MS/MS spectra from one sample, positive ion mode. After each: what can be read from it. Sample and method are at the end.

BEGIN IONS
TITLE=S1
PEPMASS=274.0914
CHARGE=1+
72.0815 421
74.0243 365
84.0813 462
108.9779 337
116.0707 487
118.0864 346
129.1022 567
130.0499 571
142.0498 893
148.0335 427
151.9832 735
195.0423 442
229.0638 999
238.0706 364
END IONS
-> Tentative composition C11H16NO7+. This spectrum alone may not be enough to confirm it. The spectrum may be mixed. RT = 7.3 min Energy setting: 30.
Possible structures (probability): N-acetylneuraminate, CC(=O)NC1C(O)CC(O)(C(=O)O)OC1C(O)C(O)CO as [M+H-2H2O]+: 19%; 5-N-Acetyl-2-deoxy-2,3-didehydro-neuraminic acid, CC(=O)NC1C(O)C=C(C(=O)O)OC1C(O)C(O)CO as [M+H-H2O]+: 13%; CC(=O)NC1C2CC(O)(OC1C(O)C(O)CO)C(=O)O2 as [M+H-H2O]+: 3%; other: 65%
Fragment ions: 72.0815 = C4H10N+; 74.0243 = C2H4NO2+; 84.0813 = C5H10N+ (C6H6O7 lost); 108.9779 = CHO6+ (C10H15NO lost); 116.0707 = C5H10NO2+ (C6H6O5 lost); 118.0864 = C5H12NO2+ (C6H4O5 lost); 130.0499 = C5H8NO3+ (C6H8O4 lost); 142.0498 = C6H8NO3+ (C5H8O4 lost); 151.9832 = C2H2NO7+ (C9H14 lost); 238.0706 = C11H12NO5+ (2 H2O lost)

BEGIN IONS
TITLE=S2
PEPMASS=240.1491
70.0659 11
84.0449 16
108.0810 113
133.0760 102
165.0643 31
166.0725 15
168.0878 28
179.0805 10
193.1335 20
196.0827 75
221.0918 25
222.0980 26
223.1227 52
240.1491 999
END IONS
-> [M+H]+ of C15H17N3; probably Ditolylguanidine, Cc1ccccc1N=C(N)Nc1ccccc1C or a near isomer. RT = 7.1 min Energy setting: 30.
Possible structures for C15H17N3 [M+H]+ (probability): Ditolylguanidine, Cc1ccccc1N=C(N)Nc1ccccc1C: 30%; other: 70%
Fragment ions: 70.0659 = C4H8N+ (C11H10N2 lost); 108.0810 = C7H10N+ (C8H8N2 lost); 133.0760 = C8H9N2+ (C7H9N lost); 223.1227 = C15H15N2+ (NH3 lost); 240.1491 = precursor

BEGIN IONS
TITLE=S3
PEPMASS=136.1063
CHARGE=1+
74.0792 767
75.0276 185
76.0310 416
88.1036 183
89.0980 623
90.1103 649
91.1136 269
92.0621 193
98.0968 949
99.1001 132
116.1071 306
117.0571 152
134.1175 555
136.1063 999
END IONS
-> Neutral losses: CH4S to 88.1036. RT = 7.1 min Energy setting: 30.

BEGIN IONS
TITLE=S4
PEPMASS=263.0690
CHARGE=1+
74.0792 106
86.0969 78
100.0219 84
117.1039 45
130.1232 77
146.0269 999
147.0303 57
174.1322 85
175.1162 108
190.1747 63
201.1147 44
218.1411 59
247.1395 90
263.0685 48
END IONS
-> Ranked ion formulas (unconfirmed): C9H15N2O5S+ (score 0.36, explains 38%). Fragments with one fitting formula: 86.0969 C5H12N+. RT = 7.3 min Energy setting: 30.

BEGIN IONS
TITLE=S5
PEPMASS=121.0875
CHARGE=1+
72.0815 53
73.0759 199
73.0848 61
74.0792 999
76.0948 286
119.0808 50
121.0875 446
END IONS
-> Fragments with one fitting formula: 72.0815 C4H10N+. RT = 7.4 min Energy setting: 30.

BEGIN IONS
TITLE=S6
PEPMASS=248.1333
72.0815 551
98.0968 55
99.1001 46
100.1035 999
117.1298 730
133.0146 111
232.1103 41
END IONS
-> Fragments with one fitting formula: 98.0968 C6H12N+, 72.0815 C4H10N+. RT = 7.3 min Energy setting: 30.

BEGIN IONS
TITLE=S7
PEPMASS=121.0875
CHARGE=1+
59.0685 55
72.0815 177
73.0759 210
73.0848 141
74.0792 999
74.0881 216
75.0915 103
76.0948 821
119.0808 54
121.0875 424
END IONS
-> Tentative composition C5H14NS+. The selected precursor is its M+1 isotope peak. RT = 7.2 min Energy setting: 30.

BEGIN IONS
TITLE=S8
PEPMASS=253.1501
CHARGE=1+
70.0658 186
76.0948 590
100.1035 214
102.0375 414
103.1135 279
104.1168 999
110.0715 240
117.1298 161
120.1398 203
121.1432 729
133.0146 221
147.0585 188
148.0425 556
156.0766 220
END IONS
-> Fragments with one fitting formula: 110.0715 C5H8N3+, 70.0658 C4H8N+. Often a marker: 110.0715 (histidine immonium), 70.0658 (proline immonium); isomers are possible. The spectrum may be mixed. RT = 7.3 min Energy setting: 30.

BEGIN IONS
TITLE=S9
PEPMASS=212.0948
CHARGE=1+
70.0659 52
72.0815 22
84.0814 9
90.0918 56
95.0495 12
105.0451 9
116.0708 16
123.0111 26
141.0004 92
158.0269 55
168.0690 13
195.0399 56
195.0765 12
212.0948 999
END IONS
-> Tentative composition C7H18NO4S+. RT = 7.1 min Energy setting: 30.

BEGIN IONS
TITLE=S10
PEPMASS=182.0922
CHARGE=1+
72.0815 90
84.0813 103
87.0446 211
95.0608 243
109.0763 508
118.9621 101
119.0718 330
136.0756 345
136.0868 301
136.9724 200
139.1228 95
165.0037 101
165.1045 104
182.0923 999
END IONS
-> Ion C8H12N3O2+, likely [M+H]+ of C8H11N3O2; structure open. RT = 7.2 min Energy setting: 30.

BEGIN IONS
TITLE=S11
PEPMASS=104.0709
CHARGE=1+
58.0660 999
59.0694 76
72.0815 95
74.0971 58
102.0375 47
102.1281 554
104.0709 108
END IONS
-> Tentative composition C4H10NO2+. RT = 7.2 min Energy setting: 30.
Possible structures for C4H9NO2 [M+H]+ (probability): N-Ethylglycine, CCNCC(=O)O: 14%; other: 86%
Fragment ions: 58.0660 = C3H8N+ (CH2O2 lost); 104.0709 = precursor

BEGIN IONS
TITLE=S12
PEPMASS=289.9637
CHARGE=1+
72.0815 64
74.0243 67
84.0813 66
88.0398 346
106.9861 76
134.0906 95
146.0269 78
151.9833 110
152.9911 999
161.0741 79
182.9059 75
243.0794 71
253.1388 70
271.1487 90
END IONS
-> Fragments with one fitting formula: 88.0398 C3H6NO2+, 84.0813 C5H10N+, 74.0243 C2H4NO2+, 72.0815 C4H10N+. RT = 7.2 min Energy setting: 30.

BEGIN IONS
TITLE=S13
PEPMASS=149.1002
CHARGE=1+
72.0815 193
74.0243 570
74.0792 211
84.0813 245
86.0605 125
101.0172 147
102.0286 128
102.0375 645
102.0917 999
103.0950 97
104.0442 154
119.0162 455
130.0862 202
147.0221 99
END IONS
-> Composition C6H14NO3+; not identified further. The selected precursor is its M+1 isotope peak. RT = 7.2 min Energy setting: 30.

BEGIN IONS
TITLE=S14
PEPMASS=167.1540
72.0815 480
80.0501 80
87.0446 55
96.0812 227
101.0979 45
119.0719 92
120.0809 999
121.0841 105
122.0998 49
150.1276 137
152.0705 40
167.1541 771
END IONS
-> Tentative composition C10H19N2+. RT = 7.1 min Energy setting: 30.

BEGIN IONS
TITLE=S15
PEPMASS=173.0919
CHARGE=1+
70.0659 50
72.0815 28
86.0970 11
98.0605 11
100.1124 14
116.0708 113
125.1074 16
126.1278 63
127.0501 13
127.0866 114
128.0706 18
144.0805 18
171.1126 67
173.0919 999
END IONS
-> Ion C7H13N2O3+, likely [M+H]+ of C7H12N2O3; structure open. RT = 7.1 min Energy setting: 30.
Fragment ions: 70.0659 = C4H8N+ (C3H5NO3 lost); 72.0815 = C4H10N+ (C3H3NO3 lost); 86.0970 = C5H12N+ (C2HNO3 lost); 98.0605 = C5H8NO+ (C2H5NO2 lost); 116.0708 = C5H10NO2+ (C2H3NO lost); 127.0501 = C5H7N2O2+ (C2H6O lost); 127.0866 = C6H11N2O+ (CH2O2 lost); 128.0706 = C6H10NO2+ (CH3NO lost); 173.0919 = precursor

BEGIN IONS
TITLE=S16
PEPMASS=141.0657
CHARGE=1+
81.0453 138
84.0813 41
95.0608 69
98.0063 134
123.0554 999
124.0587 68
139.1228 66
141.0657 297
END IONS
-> Tentatively imidazole propionate, O=C(O)CCc1c[nH]cn1 (C6H8N2O2, [M+H]+). Likely class: Azoles. RT = 7.1 min Energy setting: 30.
Possible structures for C6H8N2O2 [M+H]+ (probability): imidazole propionate, O=C(O)CCc1c[nH]cn1: 51%; 2-(1,2-dihydropyrazin-2-yl)acetic acid, O=C(O)CC1C=NC=CN1: 5%; other: 44%
Fragment ions: 81.0453 = C4H5N2+ (C2H4O2 lost); 95.0608 = C5H7N2+ (CH2O2 lost); 123.0554 = C6H7N2O+ (H2O lost); 141.0657 = precursor

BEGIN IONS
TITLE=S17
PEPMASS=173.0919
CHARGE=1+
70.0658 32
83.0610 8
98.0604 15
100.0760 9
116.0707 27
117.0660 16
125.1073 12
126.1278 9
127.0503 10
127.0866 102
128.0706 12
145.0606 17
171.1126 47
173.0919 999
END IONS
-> Ion C7H13N2O3+, likely [M+H]+ of C7H12N2O3; structure open. Likely class: Carboxylic acids and derivatives. RT = 7.3 min Energy setting: 30.
Fragment ions: 70.0658 = C4H8N+ (C3H5NO3 lost); 83.0610 = C4H7N2+ (C3H6O3 lost); 98.0604 = C5H8NO+ (C2H5NO2 lost); 100.0760 = C5H10NO+ (C2H3NO2 lost); 116.0707 = C5H10NO2+ (C2H3NO lost); 117.0660 = C4H9N2O2+ (C3H4O lost); 127.0503 = C5H7N2O2+ (C2H6O lost); 127.0866 = C6H11N2O+ (CH2O2 lost); 128.0706 = C6H10NO2+ (CH3NO lost); 145.0606 = C5H9N2O3+ (C2H4 lost); 173.0919 = precursor

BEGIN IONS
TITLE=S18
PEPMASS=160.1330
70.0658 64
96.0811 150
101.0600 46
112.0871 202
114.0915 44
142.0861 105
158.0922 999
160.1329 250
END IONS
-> Composition C8H18NO2+; not identified further. Some main peaks are unassigned, so the spectrum may be mixed. The spectrum may be mixed. RT = 7.3 min Energy setting: 30.

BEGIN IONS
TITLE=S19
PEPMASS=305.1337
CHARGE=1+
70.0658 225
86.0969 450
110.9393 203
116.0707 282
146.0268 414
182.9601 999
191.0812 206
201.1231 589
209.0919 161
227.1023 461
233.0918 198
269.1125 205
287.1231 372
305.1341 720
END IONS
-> Composition C12H21N2O7+; not identified further. Likely class: Diazines. A better scan would help confirm this. RT = 7.2 min Energy setting: 30.
Fragment ions: 70.0658 = C4H8N+; 86.0969 = C5H12N+; 116.0707 = C5H10NO2+ (C7H11NO5 lost); 191.0812 = C10H11N2O2+ (C2H10O5 lost); 201.1231 = C9H17N2O3+ (C3H4O4 lost); 209.0919 = C10H13N2O3+ (C2H8O4 lost); 227.1023 = C10H15N2O4+ (C2H6O3 lost); 233.0918 = C12H13N2O3+ (H8O4 lost); 269.1125 = C12H17N2O5+ (2 H2O lost); 287.1231 = C12H19N2O6+ (H2O lost); 305.1341 = precursor

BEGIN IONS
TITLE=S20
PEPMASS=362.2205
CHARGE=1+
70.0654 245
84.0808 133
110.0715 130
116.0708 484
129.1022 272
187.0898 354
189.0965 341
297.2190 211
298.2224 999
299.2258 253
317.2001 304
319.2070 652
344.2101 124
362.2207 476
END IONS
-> Neutral losses: H2O to 344.2101, CH3NO to 317.2001. Fragments with one fitting formula: 129.1022 C6H13N2O+, 116.0708 C5H10NO2+, 110.0715 C5H8N3+, 84.0808 C5H10N+, 70.0654 C4H8N+. Often a marker: 70.0654 (proline immonium); isomers are possible. RT = 7.3 min Energy setting: 30.

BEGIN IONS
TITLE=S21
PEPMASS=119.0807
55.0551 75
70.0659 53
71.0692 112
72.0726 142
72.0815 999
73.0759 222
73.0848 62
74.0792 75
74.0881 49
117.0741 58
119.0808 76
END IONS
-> Neutral losses: CH2O2 to 73.0759. Fragments with one fitting formula: 73.0759 C3H9N2+, 72.0815 C4H10N+, 70.0659 C4H8N+. RT = 7.2 min Energy setting: 30.

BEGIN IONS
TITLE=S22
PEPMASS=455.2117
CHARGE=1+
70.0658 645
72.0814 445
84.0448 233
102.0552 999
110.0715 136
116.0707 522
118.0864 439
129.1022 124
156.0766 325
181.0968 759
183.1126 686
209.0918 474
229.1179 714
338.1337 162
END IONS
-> Ion C20H31N4O8+, likely [M+H]+ of C20H30N4O8; structure open. Likely class: Polypeptides. RT = 7.2 min Energy setting: 30.
Possible structures for C20H32N4O9 [M+H-H2O]+ (probability): CC(C)C(NC(=O)C(CCC(=O)O)NC(=O)C1CCCN1C(=O)C(N)CCC(=O)O)C(=O)O (in silico): 10%; other: 90%
Fragment ions: 70.0658 = C4H8N+; 72.0814 = C4H10N+; 84.0448 = C4H6NO+; 102.0552 = C4H8NO2+; 110.0715 = C5H8N3+; 116.0707 = C5H10NO2+; 118.0864 = C5H12NO2+; 129.1022 = C6H13N2O+; 156.0766 = C6H10N3O2+; 181.0968 = C9H13N2O2+; 183.1126 = C9H15N2O2+; 209.0918 = C10H13N2O3+; 229.1179 = C10H17N2O4+

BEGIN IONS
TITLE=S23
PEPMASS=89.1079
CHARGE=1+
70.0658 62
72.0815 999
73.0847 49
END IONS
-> Ion C4H13N2+, likely [M+H]+ of C4H12N2; structure open. Likely class: Organonitrogen compounds. RT = 7.3 min Energy setting: 30.
Possible structures for C4H12N2 [M+H]+ (probability): Putrescine, NCCCCN: 11%; 1,1-Dimethylethylenediamine, CN(C)CCN: 5%; N-Ethylethylenediamine, CCNCCN: 3%; other: 81%
Fragment ions: 72.0815 = C4H10N+ (NH3 lost)

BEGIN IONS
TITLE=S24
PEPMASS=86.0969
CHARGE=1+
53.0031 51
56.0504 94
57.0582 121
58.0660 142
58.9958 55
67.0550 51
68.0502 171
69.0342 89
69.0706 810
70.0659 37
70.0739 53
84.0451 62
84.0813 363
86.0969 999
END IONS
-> Ion C5H12N+, likely [M+H]+ of C5H11N; structure open. RT = 7.2 min Energy setting: 30.
Possible structures for C5H11N [M+H]+ (probability): Piperidine, C1CCNCC1: 19%; Cyclopentylamine, NC1CCCC1: 6%; other: 75%
Fragment ions: 56.0504 = C3H6N+ (C2H6 lost); 58.0660 = C3H8N+ (C2H4 lost); 69.0706 = C5H9+ (NH3 lost); 70.0659 = C4H8N+ (CH4 lost); 86.0969 = precursor

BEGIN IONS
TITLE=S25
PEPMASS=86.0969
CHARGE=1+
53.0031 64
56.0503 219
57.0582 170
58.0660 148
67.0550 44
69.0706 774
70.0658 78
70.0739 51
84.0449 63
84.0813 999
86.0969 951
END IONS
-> Ion C5H12N+, likely [M+H]+ of C5H11N; structure open. RT = 7.0 min Energy setting: 30.
Possible structures for C5H11N [M+H]+ (probability): Piperidine, C1CCNCC1: 19%; Cyclopentylamine, NC1CCCC1: 6%; other: 75%
Fragment ions: 56.0503 = C3H6N+ (C2H6 lost); 58.0660 = C3H8N+ (C2H4 lost); 69.0706 = C5H9+ (NH3 lost); 70.0658 = C4H8N+ (CH4 lost); 86.0969 = precursor

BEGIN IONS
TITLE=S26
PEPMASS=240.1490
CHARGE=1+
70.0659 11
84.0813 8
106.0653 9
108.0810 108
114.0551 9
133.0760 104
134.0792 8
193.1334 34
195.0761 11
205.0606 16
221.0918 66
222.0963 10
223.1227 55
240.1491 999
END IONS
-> [M+H]+ of C15H17N3; probably Ditolylguanidine, Cc1ccccc1N=C(N)Nc1ccccc1C or a near isomer. Likely class: Benzene and substituted derivatives. RT = 7.3 min Energy setting: 30.
Possible structures for C15H17N3 [M+H]+ (probability): Ditolylguanidine, Cc1ccccc1N=C(N)Nc1ccccc1C: 31%; other: 69%
Fragment ions: 70.0659 = C4H8N+ (C11H10N2 lost); 84.0813 = C5H10N+ (C10H8N2 lost); 106.0653 = C7H8N+ (C8H10N2 lost); 108.0810 = C7H10N+ (C8H8N2 lost); 133.0760 = C8H9N2+ (C7H9N lost); 223.1227 = C15H15N2+ (NH3 lost); 240.1491 = precursor

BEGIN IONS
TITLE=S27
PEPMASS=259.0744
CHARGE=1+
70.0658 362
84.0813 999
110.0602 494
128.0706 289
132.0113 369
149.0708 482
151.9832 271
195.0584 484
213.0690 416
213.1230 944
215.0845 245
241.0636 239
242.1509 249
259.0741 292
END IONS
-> Tentative composition C10H15N2O4S+. RT = 7.2 min Energy setting: 30.
Fragment ions: 70.0658 = C4H8N+ (C6H7NO4S lost); 84.0813 = C5H10N+ (C5H5NO4S lost); 110.0602 = C6H8NO+ (C4H7NO3S lost); 128.0706 = C6H10NO2+ (C4H5NO2S lost); 132.0113 = C4H6NO2S+ (C6H9NO2 lost); 149.0708 = C8H9N2O+ (C2H6O3S lost); 195.0584 = C9H11N2OS+ (CH2O2 + H2O lost); 213.0690 = C9H13N2O2S+ (CH2O2 lost); 215.0845 = C9H15N2O2S+ (CO2 lost); 241.0636 = C10H13N2O3S+ (H2O lost); 259.0741 = precursor

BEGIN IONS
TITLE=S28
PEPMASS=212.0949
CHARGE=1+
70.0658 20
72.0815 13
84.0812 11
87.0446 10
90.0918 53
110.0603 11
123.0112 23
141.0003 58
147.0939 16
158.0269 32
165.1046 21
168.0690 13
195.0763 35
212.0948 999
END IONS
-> Ion C7H18NO4S+, likely [M+H]+ of C7H17NO4S; structure open. RT = 7.3 min Energy setting: 30.

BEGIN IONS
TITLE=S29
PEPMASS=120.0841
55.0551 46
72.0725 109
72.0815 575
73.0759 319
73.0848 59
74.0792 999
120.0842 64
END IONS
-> Neutral losses: CH2O2 to 74.0792, CH4S to 72.0815. Fragments with one fitting formula: 72.0815 C4H10N+. RT = 7.3 min Energy setting: 30.

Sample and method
Organism: Mus musculus gut microbiota
MS platform: Thermo Q Exactive Orbitrap
Study design: Fecal microbiota from mice were cultured anaerobically with 13C-labelled inulin or 13C-cellulose to trace fiber-derived metabolites. The design pairs each mouse sample across the two fibers, and the culture medium was analysed by stable isotope-resolved metabolomics.
Run details: treatment: 13C-inulin; method: HILIC positive mode; dose: 4 g/L; time: 24 h; material: culture medium of fecal microbiota
Dataset: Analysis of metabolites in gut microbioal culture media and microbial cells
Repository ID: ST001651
